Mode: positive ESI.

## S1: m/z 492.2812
89.0600	6	C4H9O2+
105.0338	7	C7H5O+
133.0862	5	C6H13O3+
149.0601	100	C9H9O2+
184.0733	2
412.3223	27
492.2758	15	precursor
Annotation: Likely formula C23H38O10 ([M+NH4]+, ion C23H42NO10+). A better scan would help confirm this. It comes off at 6.9 min.
Candidates for C23H38O10 [M+NH4]+, with the chance of each: 0.13 O=C(O)COCCOCCOCCOCCOCCOCCOCCOCc1ccccc1; 0.11 O=C(COCCOCCOCCOCCOCCOCCOCCO)OCc1ccccc1 (in silico); 0.76 other

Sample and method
Organism or sample type: Pseudo-nitzschia delicatissima
Mass spectrometer: Q-Exactive
Extract: unfiltered
Material: culture dissolved organic matter
Dataset: Pseudonitzschia Metabolomes
MassIVE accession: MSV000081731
